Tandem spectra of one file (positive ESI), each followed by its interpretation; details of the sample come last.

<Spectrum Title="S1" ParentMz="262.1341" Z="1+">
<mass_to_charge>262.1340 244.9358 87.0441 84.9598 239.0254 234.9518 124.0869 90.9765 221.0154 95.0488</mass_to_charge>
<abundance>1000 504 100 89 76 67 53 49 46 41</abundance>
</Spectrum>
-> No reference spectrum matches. No formula scored well. Fragments with one fitting formula: 124.0869 C6H10N3+. Retention time: 111 s.

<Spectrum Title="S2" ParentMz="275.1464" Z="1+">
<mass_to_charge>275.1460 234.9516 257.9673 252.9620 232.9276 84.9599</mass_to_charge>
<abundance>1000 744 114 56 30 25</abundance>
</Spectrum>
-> The ion is C11H24NaO6+. This ion alone may not settle the call. Retention time: 111 s.

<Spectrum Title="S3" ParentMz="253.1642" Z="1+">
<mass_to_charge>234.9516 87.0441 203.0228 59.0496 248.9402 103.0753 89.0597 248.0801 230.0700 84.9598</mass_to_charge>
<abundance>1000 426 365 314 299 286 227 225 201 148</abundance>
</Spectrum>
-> The ion is C11H25O6+. Much of the strong signal is not assigned to this ion. Retention time: 112 s.

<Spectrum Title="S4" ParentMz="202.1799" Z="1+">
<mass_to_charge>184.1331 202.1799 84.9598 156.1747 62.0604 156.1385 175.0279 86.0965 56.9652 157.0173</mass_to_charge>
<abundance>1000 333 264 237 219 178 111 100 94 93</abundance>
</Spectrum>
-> Likely formula C11H23NO2 ([M+H]+, ion C11H24NO2+). Much of the strong signal is not assigned to this ion. Retention time: 109 s.

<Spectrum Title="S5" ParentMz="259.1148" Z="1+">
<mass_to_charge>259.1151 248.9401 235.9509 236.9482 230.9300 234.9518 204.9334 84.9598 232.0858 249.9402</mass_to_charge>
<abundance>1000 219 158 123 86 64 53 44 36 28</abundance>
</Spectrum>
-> Reads as inorganic or metal-containing ion. Estimated probability 0.80. Retention time: 110 s.

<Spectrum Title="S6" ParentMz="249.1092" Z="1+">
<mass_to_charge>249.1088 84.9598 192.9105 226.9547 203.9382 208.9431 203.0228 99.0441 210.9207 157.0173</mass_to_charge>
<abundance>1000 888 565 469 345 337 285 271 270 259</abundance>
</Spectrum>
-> Ion formula probably C12H18NaO4+. This ion alone may not settle the call. Much of the strong signal is not assigned to this ion. Retention time: 112 s.

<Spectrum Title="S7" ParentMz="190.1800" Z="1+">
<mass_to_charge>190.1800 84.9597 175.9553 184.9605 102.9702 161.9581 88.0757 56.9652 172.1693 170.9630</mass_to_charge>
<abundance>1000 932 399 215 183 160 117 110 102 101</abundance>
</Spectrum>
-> Likely formula C10H20O2 ([M+NH4]+, ion C10H24NO2+). Much of the strong signal is not assigned to this ion. Retention time: 110 s.

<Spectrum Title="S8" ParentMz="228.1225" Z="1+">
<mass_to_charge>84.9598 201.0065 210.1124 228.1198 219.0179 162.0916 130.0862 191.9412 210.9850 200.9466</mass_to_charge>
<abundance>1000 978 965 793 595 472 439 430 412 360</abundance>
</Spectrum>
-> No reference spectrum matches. No formula scored well. Mass differences fit H2O to 210.1124. Fragments with one fitting formula: 130.0862 C6H12NO2+. Retention time: 110 s.

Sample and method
Organism or sample type: Homo sapiens
Instrument: Q Exactive
Study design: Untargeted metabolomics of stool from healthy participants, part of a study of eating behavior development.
Method: C18 RP-UHPLC, Q Exactive, positive mode
Extract: ethanol-water (9:1)
Material: stool
Clinical group: healthy
Dataset: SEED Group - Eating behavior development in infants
